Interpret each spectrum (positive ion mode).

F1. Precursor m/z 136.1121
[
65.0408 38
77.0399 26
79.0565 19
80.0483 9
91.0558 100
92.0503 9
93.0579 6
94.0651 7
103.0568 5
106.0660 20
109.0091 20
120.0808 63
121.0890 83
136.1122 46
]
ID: By mass alone: 120.0808 C8H10N+, 106.0660 C7H8N+, 94.0651 C6H8N+, 92.0503 C6H6N+. Commonly read as 120.0808 (phenylalanine immonium), though other structures fit. RT 11.7 min.

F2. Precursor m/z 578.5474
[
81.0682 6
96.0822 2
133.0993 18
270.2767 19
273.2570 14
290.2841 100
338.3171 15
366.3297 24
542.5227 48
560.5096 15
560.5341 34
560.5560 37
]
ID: Ion formula probably C37H72NO3+. This scan alone may not settle the call. RT 11.5 min.

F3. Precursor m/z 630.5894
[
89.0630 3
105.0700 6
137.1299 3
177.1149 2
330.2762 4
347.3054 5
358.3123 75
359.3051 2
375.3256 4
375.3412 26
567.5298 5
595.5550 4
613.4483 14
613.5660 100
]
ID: Tentatively CCCCCCCCCCCCCCCC(=O)NCc1cccc(CNC(=O)CCCCCCCCCCCCCCC)c1 or a related isomer (C40H72N2O2, [M+NH4]+). Estimated probability 0.68. RT 11.2 min.
Peak formulas, by exact mass: 105.0700 C8H9+ | 347.3054 C22H39N2O+ | 358.3123 C24H40NO+ | 375.3256 C25H43O2+ | 613.5660 C40H73N2O2+ (loss of NH3)
Chance of each structure for C40H72N2O2 [M+NH4]+: CCCCCCCCCCCCCCCC(=O)NCc1cccc(CNC(=O)CCCCCCCCCCCCCCC)c1, p=0.68 | not listed, p=0.32

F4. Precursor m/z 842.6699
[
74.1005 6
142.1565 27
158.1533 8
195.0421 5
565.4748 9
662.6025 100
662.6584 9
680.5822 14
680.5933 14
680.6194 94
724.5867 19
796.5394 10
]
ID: Tentatively the lipid HexCer 42:2;O4 (C48H91NO10, [M+H]+). Estimated probability 0.61. RT 11.5 min.
Peak formulas, by exact mass: 158.1533 C9H20NO+ | 662.6025 C46H78O2+• | 662.6584 C47H84N+ (loss of CH8O10) | 680.5822 C41H78NO6+ (loss of C7H14O4) | 680.6194 C42H82NO5+ (loss of C6H10O5) | 724.5867 C46H78NO5+ (loss of C2H14O5)

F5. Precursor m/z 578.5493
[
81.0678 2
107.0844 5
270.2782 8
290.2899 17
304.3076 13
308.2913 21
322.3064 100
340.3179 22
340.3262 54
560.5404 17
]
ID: Ion formula probably C37H72NO3+. RT 11.5 min.

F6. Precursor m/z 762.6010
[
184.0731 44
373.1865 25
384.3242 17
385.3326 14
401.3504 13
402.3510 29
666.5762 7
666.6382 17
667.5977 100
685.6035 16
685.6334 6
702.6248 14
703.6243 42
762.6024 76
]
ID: Likely formula C42H84NO8P ([M+H]+, ion C42H85NO8P+). Class: Glycerophospholipids. Estimated probability 0.71. RT 11.5 min.
Peak formulas, by exact mass: 184.0731 C5H15NO4P+ | 384.3242 C26H42NO+ | 385.3326 C23H45O4+ | 666.5762 C37H81NO6P+ (loss of C5H4O2) | 666.6382 C42H84NO4+ (loss of HO4P) | 762.6024 C42H85NO8P+ (precursor)

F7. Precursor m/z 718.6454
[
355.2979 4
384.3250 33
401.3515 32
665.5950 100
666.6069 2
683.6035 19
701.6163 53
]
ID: Likely formula C44H80N2O4 ([M+NH4]+, ion C44H84N3O4+). Estimated probability 0.72. RT 11.7 min.
Peak formulas, by exact mass: 384.3250 C26H42NO+ | 401.3515 C26H45N2O+ | 665.5950 C44H77N2O2+ (loss of 2 H2O + NH3) | 683.6035 C44H79N2O3+ (loss of H2O + NH3) | 701.6163 C44H81N2O4+ (loss of NH3)
Chance of each structure for C44H80N2O4 [M+NH4]+: CCCCCCC(O)CCCCCCCCCCC(=O)NCc1cccc(CNC(=O)CCCCCCCCCCC(O)CCCCCC)c1, p=0.30 | CCCCCCC(O)CCCCCCCCCCC(=O)NCc1ccc(CNC(=O)CCCCCCCCCCC(O)CCCCCC)cc1, p=0.08 | not listed, p=0.62

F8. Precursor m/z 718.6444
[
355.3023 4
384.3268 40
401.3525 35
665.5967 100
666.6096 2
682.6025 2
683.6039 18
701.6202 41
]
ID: Likely formula C44H80N2O4 ([M+NH4]+, ion C44H84N3O4+). Estimated probability 0.72. RT 11.7 min.
Peak formulas, by exact mass: 384.3268 C26H42NO+ | 401.3525 C26H45N2O+ | 665.5967 C44H77N2O2+ (loss of 2 H2O + NH3) | 683.6039 C44H79N2O3+ (loss of H2O + NH3) | 701.6202 C44H81N2O4+ (loss of NH3)
Chance of each structure for C44H80N2O4 [M+NH4]+: CCCCCCC(O)CCCCCCCCCCC(=O)NCc1cccc(CNC(=O)CCCCCCCCCCC(O)CCCCCC)c1, p=0.30 | CCCCCCC(O)CCCCCCCCCCC(=O)NCc1ccc(CNC(=O)CCCCCCCCCCC(O)CCCCCC)cc1, p=0.08 | not listed, p=0.62

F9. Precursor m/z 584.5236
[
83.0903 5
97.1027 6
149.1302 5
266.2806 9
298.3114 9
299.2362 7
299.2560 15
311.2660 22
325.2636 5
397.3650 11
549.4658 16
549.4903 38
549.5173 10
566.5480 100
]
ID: The ion is C35H70NO5+. Some main peaks are unassigned, so the spectrum may be mixed. RT 11.4 min.

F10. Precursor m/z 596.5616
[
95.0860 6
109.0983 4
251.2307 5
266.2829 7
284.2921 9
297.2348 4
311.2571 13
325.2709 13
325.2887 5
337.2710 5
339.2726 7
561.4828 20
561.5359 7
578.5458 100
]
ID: The ion is C37H74NO4+. RT 11.3 min.

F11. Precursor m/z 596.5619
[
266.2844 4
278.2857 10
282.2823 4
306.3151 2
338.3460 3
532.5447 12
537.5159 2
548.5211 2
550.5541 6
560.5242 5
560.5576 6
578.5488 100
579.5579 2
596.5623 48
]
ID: Probably Cer 37:1;O3, C37H73NO4, as [M+H]+. Estimated probability 0.89. RT 11.6 min.
Peak formulas, by exact mass: 266.2844 C18H36N+ | 278.2857 C19H36N+ | 532.5447 C36H70NO+ (loss of CH2O2 + H2O) | 550.5541 C36H72NO2+ (loss of CH2O2) | 578.5488 C37H72NO3+ (loss of H2O) | 596.5623 C37H74NO4+ (precursor)

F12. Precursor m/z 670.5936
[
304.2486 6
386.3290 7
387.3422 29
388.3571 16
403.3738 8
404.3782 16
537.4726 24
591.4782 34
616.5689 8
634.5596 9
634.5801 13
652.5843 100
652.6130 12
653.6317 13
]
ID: Ion formula probably C40H80NO6+. This scan alone may not settle the call. Estimated probability 0.84. RT 11.6 min.
Peak formulas, by exact mass: 304.2486 C16H34NO4+ | 616.5689 C40H74NO3+ (loss of 3 H2O) | 634.5801 C40H76NO4+ (loss of 2 H2O) | 652.5843 C40H78NO5+ (loss of H2O)

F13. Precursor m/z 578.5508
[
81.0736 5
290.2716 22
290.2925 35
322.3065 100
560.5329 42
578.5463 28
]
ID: Ion formula probably C37H72NO3+. RT 11.6 min.

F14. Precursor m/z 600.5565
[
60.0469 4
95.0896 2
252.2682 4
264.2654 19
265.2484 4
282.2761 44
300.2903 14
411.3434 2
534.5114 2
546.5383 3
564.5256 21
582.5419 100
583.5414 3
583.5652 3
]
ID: Ion formula probably C36H74NO5+. This ion alone may not settle the call. Estimated probability 0.83. RT 11.4 min.
Peak formulas, by exact mass: 252.2682 C17H34N+ | 300.2903 C18H38NO2+ | 582.5419 C36H72NO4+ (loss of H2O)

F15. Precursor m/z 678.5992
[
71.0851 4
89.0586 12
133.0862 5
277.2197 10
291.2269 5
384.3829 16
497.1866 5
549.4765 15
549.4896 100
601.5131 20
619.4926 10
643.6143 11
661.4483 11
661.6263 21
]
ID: Tentatively the lipid Cer 42:3;O4 (C42H79NO5, [M+H]+). This scan alone may not settle the call. Estimated probability 0.52. RT 11.7 min.
Peak formulas, by exact mass: 384.3829 C24H50NO2+ | 549.4765 C34H63NO4+• | 549.4896 C35H65O4+ (loss of C7H15NO)

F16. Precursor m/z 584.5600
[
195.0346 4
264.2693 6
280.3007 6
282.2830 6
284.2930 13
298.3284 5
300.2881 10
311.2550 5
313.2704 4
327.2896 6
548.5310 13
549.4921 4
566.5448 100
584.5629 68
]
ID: The ion is C36H74NO4+. This scan alone may not settle the call. RT 11.6 min.

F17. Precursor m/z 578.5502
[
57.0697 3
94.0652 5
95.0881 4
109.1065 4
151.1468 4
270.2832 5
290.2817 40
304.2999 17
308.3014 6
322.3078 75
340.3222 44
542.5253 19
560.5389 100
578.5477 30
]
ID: Likely formula C37H71NO3 ([M+H]+, ion C37H72NO3+). This scan alone may not settle the call. Estimated probability 0.79. RT 11.7 min.
Peak formulas, by exact mass: 94.0652 C6H8N+ | 304.2999 C21H38N+ | 340.3222 C21H42NO2+ | 560.5389 C37H70NO2+ (loss of H2O) | 578.5477 C37H72NO3+ (precursor)

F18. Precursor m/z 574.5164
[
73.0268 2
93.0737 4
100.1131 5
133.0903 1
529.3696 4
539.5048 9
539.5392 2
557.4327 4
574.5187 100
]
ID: The ion is C35H69NNaO3+. This ion alone may not settle the call. RT 11.3 min.

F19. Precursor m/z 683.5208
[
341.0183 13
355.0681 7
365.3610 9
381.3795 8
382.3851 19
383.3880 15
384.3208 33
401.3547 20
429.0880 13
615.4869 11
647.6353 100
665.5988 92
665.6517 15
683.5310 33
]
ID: The ion is C41H72NaO6+. This ion alone may not settle the call. Some main peaks are unassigned, so the spectrum may be mixed. RT 11.4 min.

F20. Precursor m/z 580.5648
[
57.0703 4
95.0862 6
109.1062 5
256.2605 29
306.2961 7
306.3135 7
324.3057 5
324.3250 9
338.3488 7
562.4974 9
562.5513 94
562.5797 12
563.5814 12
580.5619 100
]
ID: Ion formula probably C37H74NO3+. This scan alone may not settle the call. RT 11.6 min.

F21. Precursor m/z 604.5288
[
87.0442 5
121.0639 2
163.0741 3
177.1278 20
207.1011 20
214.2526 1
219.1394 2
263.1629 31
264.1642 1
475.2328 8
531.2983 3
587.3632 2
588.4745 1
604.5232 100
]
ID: The ion is C36H71NNaO4+. This ion alone may not settle the call. RT 11.3 min.

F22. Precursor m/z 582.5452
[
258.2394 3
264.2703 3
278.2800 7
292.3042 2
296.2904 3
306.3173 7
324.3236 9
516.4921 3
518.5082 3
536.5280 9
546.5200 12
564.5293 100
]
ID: Ion formula probably C36H72NO4+. This ion alone may not settle the call. RT 11.3 min.

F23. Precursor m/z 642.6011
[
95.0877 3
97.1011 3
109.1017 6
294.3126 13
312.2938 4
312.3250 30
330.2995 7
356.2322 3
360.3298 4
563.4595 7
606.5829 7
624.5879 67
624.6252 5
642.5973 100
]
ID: Tentative formulas, best first: C39H80NO5+ (score 0.93, explains 52%). The first would be C39H79NO5 as [M+H]+. Assuming C39H80NO5+: peaks explained: 624.5879 C39H78NO4+, 606.5829 C39H76NO3+, 330.2995 C19H40NO3+, 312.3250 C20H42NO+, 109.1017 C8H13+, 97.1011 C7H13+. Mass differences fit H2O to 624.5879, 2 H2O to 606.5829. RT 11.7 min.

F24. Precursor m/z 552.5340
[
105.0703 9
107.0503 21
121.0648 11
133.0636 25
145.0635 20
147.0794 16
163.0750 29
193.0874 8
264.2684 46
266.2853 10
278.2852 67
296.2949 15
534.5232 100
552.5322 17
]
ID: Likely formula C35H69NO3 ([M+H]+, ion C35H70NO3+). Estimated probability 0.98. RT 11.4 min.
Peak formulas, by exact mass: 105.0703 C8H9+ | 121.0648 C8H9O+ | 147.0794 C10H11O+ | 264.2684 C18H34N+ | 266.2853 C18H36N+ | 278.2852 C19H36N+ | 296.2949 C19H38NO+ | 534.5232 C35H68NO2+ (loss of H2O) | 552.5322 C35H70NO3+ (precursor)

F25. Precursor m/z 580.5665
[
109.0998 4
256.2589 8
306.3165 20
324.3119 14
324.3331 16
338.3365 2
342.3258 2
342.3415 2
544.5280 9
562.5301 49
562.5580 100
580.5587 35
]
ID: Tentatively the lipid Cer 37:1;O2 (C37H73NO3, [M+H]+). This scan alone may not settle the call. Estimated probability 0.54. RT 11.7 min.
Peak formulas, by exact mass: 306.3165 C21H40N+ | 562.5580 C37H72NO2+ (loss of H2O)

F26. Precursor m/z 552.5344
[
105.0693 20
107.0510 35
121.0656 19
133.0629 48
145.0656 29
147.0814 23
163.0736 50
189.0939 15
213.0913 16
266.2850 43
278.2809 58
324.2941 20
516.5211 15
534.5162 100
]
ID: The ion is C35H70NO3+. This ion alone may not settle the call. RT 11.3 min.

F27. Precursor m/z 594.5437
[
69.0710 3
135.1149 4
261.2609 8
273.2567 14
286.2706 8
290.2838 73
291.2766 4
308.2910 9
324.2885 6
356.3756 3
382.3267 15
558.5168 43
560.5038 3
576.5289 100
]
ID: Ion formula probably C37H72NO4+. This ion alone may not settle the call. RT 11.3 min.

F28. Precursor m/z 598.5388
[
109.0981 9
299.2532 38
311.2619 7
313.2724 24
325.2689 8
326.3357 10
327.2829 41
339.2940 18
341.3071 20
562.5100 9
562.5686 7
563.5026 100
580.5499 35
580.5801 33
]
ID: Ion formula probably C36H72NO5+. This scan alone may not settle the call. RT 11.7 min.

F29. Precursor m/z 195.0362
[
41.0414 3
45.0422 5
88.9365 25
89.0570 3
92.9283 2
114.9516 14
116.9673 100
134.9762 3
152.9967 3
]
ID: Reads as inorganic or metal-containing ion. This scan alone may not settle the call. Estimated probability 0.77. RT 11.7 min.

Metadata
Source given for the study: unidentified soil organisms
MS platform: TripleTOF 5600
Material: soil
Method: positive mode, TripleTOF 5600
Dataset: Nitrogen deposition soil samples
